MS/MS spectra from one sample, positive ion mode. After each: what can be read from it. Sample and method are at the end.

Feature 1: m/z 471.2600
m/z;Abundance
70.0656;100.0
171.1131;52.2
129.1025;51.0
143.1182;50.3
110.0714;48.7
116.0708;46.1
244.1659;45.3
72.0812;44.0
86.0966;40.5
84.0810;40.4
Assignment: Low-mass fragments fit 171.1131 C8H15N2O2+, 143.1182 C7H15N2O+, 116.0708 C5H10NO2+, 110.0714 C5H8N3+, 86.0966 C5H12N+, 84.0810 C5H10N+, 72.0812 C4H10N+, 70.0656 C4H8N+. Ranked ion formulas (unconfirmed): C25H35N4O5+ (100% of fragment height). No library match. tR 36 s.

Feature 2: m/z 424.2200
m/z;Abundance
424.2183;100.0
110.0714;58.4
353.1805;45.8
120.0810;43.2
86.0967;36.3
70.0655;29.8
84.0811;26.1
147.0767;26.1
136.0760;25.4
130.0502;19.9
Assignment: Low-mass fragments fit 147.0767 C5H11N2O3+, 136.0760 C8H10NO+, 130.0502 C5H8NO3+, 120.0810 C8H10N+, 110.0714 C5H8N3+, 86.0967 C5H12N+, 84.0811 C5H10N+, 70.0655 C4H8N+. Formula: undetermined. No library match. tR 41 s.

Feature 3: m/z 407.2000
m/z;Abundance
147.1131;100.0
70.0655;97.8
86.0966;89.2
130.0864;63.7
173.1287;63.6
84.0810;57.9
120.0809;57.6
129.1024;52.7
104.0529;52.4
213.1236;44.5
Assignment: Ranked ion formulas (unconfirmed): C21H31N2O4S+ (92% of fragment height). If right, neutral C21H30N2O4S, [M+H]+. Under C21H31N2O4S+: fragments: 213.1236 C10H17N2O3+, 173.1287 C8H17N2O2+, 147.1131 C6H15N2O2+, 130.0864 C6H12NO2+, 120.0809 C8H10N+, 104.0529 C4H10NS+, 86.0966 C5H12N+, 84.0810 C5H10N+, 70.0655 C4H8N+. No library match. tR 43 s.

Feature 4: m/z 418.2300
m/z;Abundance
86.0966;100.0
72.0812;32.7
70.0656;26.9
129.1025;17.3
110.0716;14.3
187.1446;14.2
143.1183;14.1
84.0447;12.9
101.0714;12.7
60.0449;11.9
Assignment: Best ion formula, uncertain: C17H32N5O7+. Another ion of the same compound would help confirm this. (p = 0.75). tR 43 s.
Peaks:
m/z 60.0449 C2H6NO+
m/z 70.0656 C4H8N+
m/z 72.0812 C4H10N+
m/z 84.0447 C4H6NO+
m/z 86.0966 C5H12N+
m/z 101.0714 C4H9N2O+
m/z 110.0716 C5H8N3+
m/z 143.1183 C7H15N2O+
m/z 187.1446 C9H19N2O2+

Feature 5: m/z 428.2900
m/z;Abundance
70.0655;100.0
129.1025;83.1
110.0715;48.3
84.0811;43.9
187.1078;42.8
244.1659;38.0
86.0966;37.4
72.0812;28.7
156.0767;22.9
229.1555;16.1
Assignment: Low-mass fragments fit 156.0767 C6H10N3O2+, 110.0715 C5H8N3+, 86.0966 C5H12N+, 84.0811 C5H10N+, 72.0812 C4H10N+, 70.0655 C4H8N+. Ranked ion formulas (unconfirmed): C25H38N3O3+ (90% of fragment height). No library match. tR 33 s.

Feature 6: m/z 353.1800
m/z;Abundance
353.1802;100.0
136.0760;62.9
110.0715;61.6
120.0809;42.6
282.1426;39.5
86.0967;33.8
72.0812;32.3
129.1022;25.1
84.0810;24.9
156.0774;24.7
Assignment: Ion C14H26N4NaO5+, likely [M+Na]+ of C14H26N4O5; structure open. (p = 0.87). tR 35 s.
Peaks:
m/z 72.0812 C4H10N+
m/z 84.0810 C5H10N+
m/z 86.0967 C5H12N+
m/z 110.0715 C5H8N3+
m/z 120.0809 C8H10N+
m/z 136.0760 C8H10NO+
m/z 156.0774 C6H10N3O2+
m/z 282.1426 C11H21N3NaO4+ loss of C3H5NO
m/z 353.1802 C14H26N4NaO5+ (precursor)

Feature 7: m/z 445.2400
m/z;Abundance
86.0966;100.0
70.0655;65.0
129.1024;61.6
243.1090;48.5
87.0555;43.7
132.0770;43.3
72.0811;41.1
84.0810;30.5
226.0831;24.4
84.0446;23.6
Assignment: Ion C18H33N6O7+, likely [M+H]+ of C18H32N6O7; structure open. This scan alone may not settle the call. (p = 0.81). tR 36 s.
Peaks:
m/z 70.0655 C4H8N+
m/z 72.0811 C4H10N+
m/z 84.0446 C4H6NO+
m/z 84.0810 C5H10N+
m/z 86.0966 C5H12N+
m/z 87.0555 C3H7N2O+
m/z 132.0770 C4H10N3O2+
m/z 226.0831 C9H12N3O4+
m/z 243.1090 C9H15N4O4+
Candidates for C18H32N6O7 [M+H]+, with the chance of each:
CC(N)C(=O)NC(CC(N)=O)C(=O)NC(C(=O)NC(C)C(=O)NC(C)C(=O)O)C(C)C (in silico): 0.12
something else: 0.88

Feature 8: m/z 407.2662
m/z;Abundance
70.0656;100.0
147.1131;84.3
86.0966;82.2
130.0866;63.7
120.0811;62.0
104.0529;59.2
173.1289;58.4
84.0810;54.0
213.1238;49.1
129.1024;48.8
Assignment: [M+H]+ of C21H34N4O4; a weak lead is FIK, CCC(C)C(NC(=O)C(N)Cc1ccccc1)C(=O)NC(CCCCN)C(=O)O or something close to it. (p = 0.52). tR 44 s.
Peaks:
m/z 70.0656 C4H8N+
m/z 84.0810 C5H10N+
m/z 86.0966 C5H12N+
m/z 120.0811 C8H10N+
m/z 130.0866 C6H12NO2+
m/z 147.1131 C6H15N2O2+
m/z 173.1289 C8H17N2O2+
m/z 213.1238 C10H17N2O3+
Candidates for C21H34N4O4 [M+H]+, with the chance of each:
phenylalanylleucyllysine, CC(C)CC(NC(=O)C(N)Cc1ccccc1)C(=O)NC(CCCCN)C(=O)O: 0.19
FIK, CCC(C)C(NC(=O)C(N)Cc1ccccc1)C(=O)NC(CCCCN)C(=O)O: 0.13
leucylphenylalanyllysine, CC(C)CC(N)C(=O)NC(Cc1ccccc1)C(=O)NC(CCCCN)C(=O)O: 0.03
something else: 0.65

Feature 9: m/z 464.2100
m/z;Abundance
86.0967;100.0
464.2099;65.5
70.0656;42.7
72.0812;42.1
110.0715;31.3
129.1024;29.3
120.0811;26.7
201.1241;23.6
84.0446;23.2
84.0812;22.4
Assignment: Best ion formula, uncertain: C19H31N5NaO7+. This scan alone may not settle the call. (p = 0.71). tR 33 s.
Peaks:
m/z 70.0656 C4H8N+
m/z 72.0812 C4H10N+
m/z 84.0446 C4H6NO+
m/z 84.0812 C5H10N+
m/z 86.0967 C5H12N+
m/z 110.0715 C5H8N3+
m/z 120.0811 C8H10N+
m/z 201.1241 C9H17N2O3+
m/z 464.2099 C19H31N5NaO7+ (precursor)

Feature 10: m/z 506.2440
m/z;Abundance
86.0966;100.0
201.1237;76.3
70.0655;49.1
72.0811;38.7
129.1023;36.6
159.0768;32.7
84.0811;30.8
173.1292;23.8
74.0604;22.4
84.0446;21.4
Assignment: Best ion formula, uncertain: C20H36N5O10+. (p = 0.65). tR 42 s.
Peaks:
m/z 70.0655 C4H8N+
m/z 72.0811 C4H10N+
m/z 74.0604 C3H8NO+
m/z 84.0446 C4H6NO+
m/z 84.0811 C5H10N+
m/z 86.0966 C5H12N+
m/z 159.0768 C6H11N2O3+
m/z 173.1292 C8H17N2O2+
m/z 201.1237 C9H17N2O3+

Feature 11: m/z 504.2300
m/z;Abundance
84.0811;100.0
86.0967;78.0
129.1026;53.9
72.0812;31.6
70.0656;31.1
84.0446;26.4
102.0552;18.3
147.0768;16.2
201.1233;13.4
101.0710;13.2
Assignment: Best ion formula, uncertain: C20H34N5O10+. (p = 0.75). tR 33 s.
Peaks:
m/z 70.0656 C4H8N+
m/z 72.0812 C4H10N+
m/z 84.0446 C4H6NO+
m/z 84.0811 C5H10N+
m/z 86.0967 C5H12N+
m/z 101.0710 C4H9N2O+
m/z 102.0552 C4H8NO2+
m/z 147.0768 C5H11N2O3+
m/z 201.1233 C9H17N2O3+

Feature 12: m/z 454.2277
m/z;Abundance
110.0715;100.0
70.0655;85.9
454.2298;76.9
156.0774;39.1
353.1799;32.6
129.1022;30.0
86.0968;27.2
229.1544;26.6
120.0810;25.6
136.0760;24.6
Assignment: Best ion formula, uncertain: C18H33N5NaO7+. (p = 0.63). tR 38 s.
Peaks:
m/z 70.0655 C4H8N+
m/z 86.0968 C5H12N+
m/z 110.0715 C5H8N3+
m/z 120.0810 C8H10N+
m/z 136.0760 C8H10NO+
m/z 156.0774 C6H10N3O2+
m/z 229.1544 C11H21N2O3+
m/z 353.1799 C14H26N4NaO5+
m/z 454.2298 C18H33N5NaO7+ (precursor)
Candidates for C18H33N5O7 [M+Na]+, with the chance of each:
CC(C)CC(NC(=O)C(N)CCC(N)=O)C(=O)NC(C)C(=O)NC(C(=O)O)C(C)O (in silico): 0.09
CCC(C)C(NC(=O)C(N)CCC(N)=O)C(=O)NC(C)C(=O)NC(C(=O)O)C(C)O (in silico): 0.04
something else: 0.87

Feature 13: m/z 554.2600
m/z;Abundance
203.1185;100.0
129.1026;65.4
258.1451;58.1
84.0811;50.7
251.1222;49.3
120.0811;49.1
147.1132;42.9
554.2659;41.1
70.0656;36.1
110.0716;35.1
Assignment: Low-mass fragments fit 147.1132 C6H15N2O2+, 120.0811 C8H10N+, 110.0716 C5H8N3+, 84.0811 C5H10N+, 70.0656 C4H8N+. Formula: undetermined. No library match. tR 38 s.

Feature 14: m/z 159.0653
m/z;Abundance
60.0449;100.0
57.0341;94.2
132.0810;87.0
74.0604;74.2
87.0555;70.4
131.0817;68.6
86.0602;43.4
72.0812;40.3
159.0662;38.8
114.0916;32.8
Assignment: Low-mass fragments fit 87.0555 C3H7N2O+, 86.0602 C4H8NO+, 57.0341 C3H5O+. Formula: undetermined. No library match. tR 40 s.

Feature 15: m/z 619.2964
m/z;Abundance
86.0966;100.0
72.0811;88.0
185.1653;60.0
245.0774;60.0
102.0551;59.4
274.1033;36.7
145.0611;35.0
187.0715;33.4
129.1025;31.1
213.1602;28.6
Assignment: Best ion formula, uncertain: C25H43N6O12+. This scan alone may not settle the call. (p = 0.71). tR 44 s.
Peaks:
m/z 72.0811 C4H10N+
m/z 86.0966 C5H12N+
m/z 102.0551 C4H8NO2+
m/z 145.0611 C5H9N2O3+
m/z 185.1653 C10H21N2O+
m/z 187.0715 C7H11N2O4+
m/z 213.1602 C11H21N2O2+
m/z 274.1033 C10H16N3O6+

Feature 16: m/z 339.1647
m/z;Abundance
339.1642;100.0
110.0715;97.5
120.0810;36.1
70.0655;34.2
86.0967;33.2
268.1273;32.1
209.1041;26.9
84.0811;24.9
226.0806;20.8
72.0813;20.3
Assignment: Best ion formula, uncertain: C13H24N4NaO5+. (p = 0.53). tR 37 s.
Peaks:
m/z 70.0655 C4H8N+
m/z 72.0813 C4H10N+
m/z 84.0811 C5H10N+
m/z 86.0967 C5H12N+
m/z 110.0715 C5H8N3+
m/z 120.0810 C8H10N+
m/z 209.1041 C9H13N4O2+
m/z 226.0806 C7H13N3NaO4+
m/z 268.1273 C10H19N3NaO4+ loss of C3H5NO
m/z 339.1642 C13H24N4NaO5+ (precursor)

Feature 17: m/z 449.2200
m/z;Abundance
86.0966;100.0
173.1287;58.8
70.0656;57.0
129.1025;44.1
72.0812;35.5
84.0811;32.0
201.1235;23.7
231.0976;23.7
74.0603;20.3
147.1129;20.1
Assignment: Low-mass fragments fit 173.1287 C8H17N2O2+, 147.1129 C6H15N2O2+, 86.0966 C5H12N+, 84.0811 C5H10N+, 74.0603 C3H8NO+, 72.0812 C4H10N+, 70.0656 C4H8N+. Formula: undetermined. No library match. tR 41 s.

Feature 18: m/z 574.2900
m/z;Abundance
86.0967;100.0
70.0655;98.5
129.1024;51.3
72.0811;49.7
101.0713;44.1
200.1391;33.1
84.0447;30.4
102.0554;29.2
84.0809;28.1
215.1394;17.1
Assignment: Low-mass fragments fit 102.0554 C4H8NO2+, 101.0713 C4H9N2O+, 86.0967 C5H12N+, 84.0809 C5H10N+, 84.0447 C4H6NO+, 72.0811 C4H10N+, 70.0655 C4H8N+. Formula: undetermined. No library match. tR 45 s.

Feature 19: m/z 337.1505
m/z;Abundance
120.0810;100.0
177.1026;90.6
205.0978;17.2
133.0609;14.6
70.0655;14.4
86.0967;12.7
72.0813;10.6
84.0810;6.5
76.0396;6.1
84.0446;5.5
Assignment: [M+H]+ of C15H20N4O5; a weak lead is NCC(=O)NC(Cc1ccccc1)C(=O)NCC(=O)NCC(=O)O or something close to it. Likely class: Polypeptides. (p = 0.52). tR 42 s.
Peaks:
m/z 70.0655 C4H8N+
m/z 72.0813 C4H10N+
m/z 76.0396 C2H6NO2+
m/z 84.0446 C4H6NO+
m/z 84.0810 C5H10N+
m/z 86.0967 C5H12N+
m/z 120.0810 C8H10N+
m/z 133.0609 C4H9N2O3+
m/z 177.1026 C10H13N2O+
m/z 205.0978 C11H13N2O2+
Candidates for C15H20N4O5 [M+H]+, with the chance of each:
NCC(=O)NC(Cc1ccccc1)C(=O)NCC(=O)NCC(=O)O: 0.52
something else: 0.48

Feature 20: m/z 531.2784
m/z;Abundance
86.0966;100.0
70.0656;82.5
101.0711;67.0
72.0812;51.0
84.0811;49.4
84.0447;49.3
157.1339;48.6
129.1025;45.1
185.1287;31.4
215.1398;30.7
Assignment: Ion C22H39N6O9+, likely [M+H]+ of C22H38N6O9; structure open. This scan alone may not settle the call. (p = 0.73). tR 39 s.
Peaks:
m/z 70.0656 C4H8N+
m/z 72.0812 C4H10N+
m/z 84.0447 C4H6NO+
m/z 84.0811 C5H10N+
m/z 86.0966 C5H12N+
m/z 101.0711 C4H9N2O+
m/z 157.1339 C8H17N2O+
m/z 185.1287 C9H17N2O2+
m/z 215.1398 C10H19N2O3+

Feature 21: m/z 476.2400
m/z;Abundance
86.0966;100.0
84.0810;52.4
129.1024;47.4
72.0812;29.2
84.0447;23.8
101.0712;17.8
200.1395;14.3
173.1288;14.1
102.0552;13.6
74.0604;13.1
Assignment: Low-mass fragments fit 173.1288 C8H17N2O2+, 102.0552 C4H8NO2+, 101.0712 C4H9N2O+, 86.0966 C5H12N+, 84.0810 C5H10N+, 84.0447 C4H6NO+, 74.0604 C3H8NO+, 72.0812 C4H10N+. Ranked ion formulas (unconfirmed): C24H34N3O7+ (100% of fragment height). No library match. tR 36 s.

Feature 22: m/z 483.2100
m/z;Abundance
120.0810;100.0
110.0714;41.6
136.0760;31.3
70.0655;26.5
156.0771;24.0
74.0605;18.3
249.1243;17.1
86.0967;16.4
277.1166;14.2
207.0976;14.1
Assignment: Ion C21H31N4O9+, likely [M+H]+ of C21H30N4O9; structure open. Likely class: Polypeptides. (p = 0.88). tR 38 s.
Peaks:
m/z 70.0655 C4H8N+
m/z 74.0605 C3H8NO+
m/z 86.0967 C5H12N+
m/z 110.0714 C5H8N3+
m/z 120.0810 C8H10N+
m/z 136.0760 C8H10NO+
m/z 156.0771 C6H10N3O2+
m/z 207.0976 C7H15N2O5+
m/z 249.1243 C13H17N2O3+
Candidates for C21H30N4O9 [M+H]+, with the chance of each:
CC(O)C(NC(=O)C(CCC(=O)O)NC(=O)C(N)Cc1ccccc1)C(=O)NC(CO)C(=O)O (in silico): 0.09
CC(O)C(NC(=O)C(N)Cc1ccccc1)C(=O)NC(CCC(=O)O)C(=O)NC(CO)C(=O)O (in silico): 0.05
something else: 0.86

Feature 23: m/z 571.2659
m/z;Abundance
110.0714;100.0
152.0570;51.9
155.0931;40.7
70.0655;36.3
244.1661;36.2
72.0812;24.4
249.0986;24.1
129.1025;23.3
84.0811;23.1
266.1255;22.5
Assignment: [M+H]+ of C23H38N8O7S; probably CSCCC(NC(=O)C(NC(=O)CNC(=O)C(CCC(N)=O)NC(=O)C(N)Cc1cnc[nH]1)C(C)C)C(=O)O or a near isomer. (p = 0.71). tR 35 s.
Peaks:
m/z 70.0655 C4H8N+
m/z 72.0812 C4H10N+
m/z 84.0811 C5H10N+
m/z 110.0714 C5H8N3+
m/z 152.0570 C5H6N5O+
m/z 155.0931 C6H11N4O+
m/z 244.1661 C11H22N3O3+
m/z 249.0986 C11H13N4O3+
m/z 266.1255 C11H16N5O3+
Candidates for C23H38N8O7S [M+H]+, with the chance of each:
CSCCC(NC(=O)C(NC(=O)CNC(=O)C(CCC(N)=O)NC(=O)C(N)Cc1cnc[nH]1)C(C)C)C(=O)O: 0.71
something else: 0.29

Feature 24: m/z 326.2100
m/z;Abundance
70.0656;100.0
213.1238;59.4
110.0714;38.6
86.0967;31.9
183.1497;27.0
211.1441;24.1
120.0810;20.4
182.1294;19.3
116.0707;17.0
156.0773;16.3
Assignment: Ion C16H28N3O4+, likely [M+H]+ of C16H27N3O4; structure open. (p = 0.75). tR 42 s.
Peaks:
m/z 70.0656 C4H8N+
m/z 86.0967 C5H12N+
m/z 110.0714 C5H8N3+
m/z 116.0707 C5H10NO2+
m/z 120.0810 C8H10N+
m/z 156.0773 C6H10N3O2+
m/z 182.1294 C9H16N3O+
m/z 183.1497 C10H19N2O+
m/z 211.1441 C11H19N2O2+
m/z 213.1238 C10H17N2O3+
Candidates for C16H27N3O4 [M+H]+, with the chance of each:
Ile-Pro-Pro, CCC(C)C(N)C(=O)N1CCCC1C(=O)N1CCCC1C(=O)O: 0.11
Leu-Pro-Pro, CC(C)CC(N)C(=O)N1CCCC1C(=O)N1CCCC1C(=O)O: 0.09
something else: 0.80

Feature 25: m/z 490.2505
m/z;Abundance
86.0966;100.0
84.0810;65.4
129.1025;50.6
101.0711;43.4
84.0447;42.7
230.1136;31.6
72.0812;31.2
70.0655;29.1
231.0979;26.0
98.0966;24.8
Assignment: Ion C20H36N5O9+, likely [M+H]+ of C20H35N5O9; structure open. This scan alone may not settle the call. (p = 0.87). tR 36 s.
Peaks:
m/z 70.0655 C4H8N+
m/z 72.0812 C4H10N+
m/z 84.0447 C4H6NO+
m/z 84.0810 C5H10N+
m/z 86.0966 C5H12N+
m/z 98.0966 C6H12N+
m/z 101.0711 C4H9N2O+
m/z 230.1136 C9H16N3O4+
m/z 231.0979 C9H15N2O5+

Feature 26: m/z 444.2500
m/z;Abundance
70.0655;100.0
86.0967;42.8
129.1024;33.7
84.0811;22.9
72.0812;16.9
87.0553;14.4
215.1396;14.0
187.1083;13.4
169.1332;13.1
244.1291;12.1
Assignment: Ranked ion formulas (unconfirmed): C24H34N3O5+ (100% of fragment height). If right, neutral C24H33N3O5, [M+H]+. Under C24H34N3O5+: fragments: 244.1291 C10H18N3O4+, 215.1396 C10H19N2O3+, 187.1083 C8H15N2O3+, 169.1332 C9H17N2O+, 87.0553 C3H7N2O+, 86.0967 C5H12N+, 84.0811 C5H10N+, 72.0812 C4H10N+, 70.0655 C4H8N+. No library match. tR 43 s.

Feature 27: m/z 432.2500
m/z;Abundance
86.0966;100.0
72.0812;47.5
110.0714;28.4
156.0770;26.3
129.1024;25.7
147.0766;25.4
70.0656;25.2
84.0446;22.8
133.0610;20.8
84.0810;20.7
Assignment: Low-mass fragments fit 156.0770 C6H10N3O2+, 147.0766 C5H11N2O3+, 110.0714 C5H8N3+, 86.0966 C5H12N+, 84.0810 C5H10N+, 84.0446 C4H6NO+, 72.0812 C4H10N+, 70.0656 C4H8N+. Ranked ion formulas (unconfirmed): C23H34N3O5+ (100% of fragment height). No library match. tR 33 s.

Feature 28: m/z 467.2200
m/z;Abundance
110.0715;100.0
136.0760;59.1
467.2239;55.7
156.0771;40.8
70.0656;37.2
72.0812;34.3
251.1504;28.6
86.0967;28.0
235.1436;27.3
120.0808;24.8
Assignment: Low-mass fragments fit 156.0771 C6H10N3O2+, 136.0760 C8H10NO+, 120.0808 C8H10N+, 110.0715 C5H8N3+, 86.0967 C5H12N+, 72.0812 C4H10N+, 70.0656 C4H8N+. Formula: undetermined. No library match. tR 45 s.

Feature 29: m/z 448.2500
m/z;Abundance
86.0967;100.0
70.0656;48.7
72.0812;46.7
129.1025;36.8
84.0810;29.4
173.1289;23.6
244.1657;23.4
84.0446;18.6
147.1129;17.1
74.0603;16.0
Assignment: Low-mass fragments fit 173.1289 C8H17N2O2+, 147.1129 C6H15N2O2+, 86.0967 C5H12N+, 84.0810 C5H10N+, 84.0446 C4H6NO+, 74.0603 C3H8NO+, 72.0812 C4H10N+, 70.0656 C4H8N+. Formula: undetermined. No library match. tR 40 s.

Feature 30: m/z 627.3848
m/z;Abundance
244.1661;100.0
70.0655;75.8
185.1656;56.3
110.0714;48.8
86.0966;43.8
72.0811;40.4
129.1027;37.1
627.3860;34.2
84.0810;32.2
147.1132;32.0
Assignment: Ion C28H51N8O8+, likely [M+H]+ of C28H50N8O8; structure open. (p = 0.79). tR 34 s.
Peaks:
m/z 70.0655 C4H8N+
m/z 72.0811 C4H10N+
m/z 84.0810 C5H10N+
m/z 86.0966 C5H12N+
m/z 110.0714 C5H8N3+
m/z 147.1132 C6H15N2O2+
m/z 185.1656 C10H21N2O+
m/z 244.1661 C11H22N3O3+
m/z 627.3860 C28H51N8O8+ (precursor)

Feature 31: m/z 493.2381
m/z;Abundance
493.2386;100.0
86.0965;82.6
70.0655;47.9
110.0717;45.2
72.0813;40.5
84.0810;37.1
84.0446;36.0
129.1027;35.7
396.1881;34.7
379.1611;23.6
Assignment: Ion C20H34N6NaO7+, likely [M+Na]+ of C20H34N6O7; structure open. Likely class: Polypeptides. This scan alone may not settle the call. (p = 0.83). tR 34 s.
Peaks:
m/z 70.0655 C4H8N+
m/z 72.0813 C4H10N+
m/z 84.0446 C4H6NO+
m/z 84.0810 C5H10N+
m/z 86.0965 C5H12N+
m/z 110.0717 C5H8N3+
m/z 379.1611 C17H23N4O6+
m/z 396.1881 C17H26N5O6+ loss of C3H8NNaO
m/z 493.2386 C20H34N6NaO7+ (precursor)

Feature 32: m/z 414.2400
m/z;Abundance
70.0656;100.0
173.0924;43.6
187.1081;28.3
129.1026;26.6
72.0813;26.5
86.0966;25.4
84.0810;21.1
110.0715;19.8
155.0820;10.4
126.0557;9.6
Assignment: Low-mass fragments fit 173.0924 C7H13N2O3+, 155.0820 C7H11N2O2+, 126.0557 C6H8NO2+, 110.0715 C5H8N3+, 86.0966 C5H12N+, 84.0810 C5H10N+, 72.0813 C4H10N+, 70.0656 C4H8N+. Ranked ion formulas (unconfirmed): C23H32N3O4+ (96% of fragment height). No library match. tR 45 s.

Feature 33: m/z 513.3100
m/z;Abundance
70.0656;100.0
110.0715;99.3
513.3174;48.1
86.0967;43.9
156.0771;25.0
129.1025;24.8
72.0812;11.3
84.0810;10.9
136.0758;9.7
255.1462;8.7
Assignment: Low-mass fragments fit 156.0771 C6H10N3O2+, 136.0758 C8H10NO+, 110.0715 C5H8N3+, 86.0967 C5H12N+, 84.0810 C5H10N+, 72.0812 C4H10N+, 70.0656 C4H8N+. Ranked ion formulas (unconfirmed): C25H45N4O5S+ (90% of fragment height). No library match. tR 40 s.

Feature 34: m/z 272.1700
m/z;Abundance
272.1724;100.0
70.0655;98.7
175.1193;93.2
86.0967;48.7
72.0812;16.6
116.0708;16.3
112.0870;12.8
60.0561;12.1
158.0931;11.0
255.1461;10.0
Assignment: Low-mass fragments fit 116.0708 C5H10NO2+, 112.0870 C5H10N3+, 86.0967 C5H12N+, 72.0812 C4H10N+, 70.0655 C4H8N+. Formula: undetermined. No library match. tR 39 s.

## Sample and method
Sample origin: Mus musculus
Acquired on: Q Exactive
Material: jejunum
Extract: methanol-water (1:1)
Method: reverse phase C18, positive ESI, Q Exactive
Dataset: ABX 3D Mouse Plates 1-16
Keywords: 3DMouse
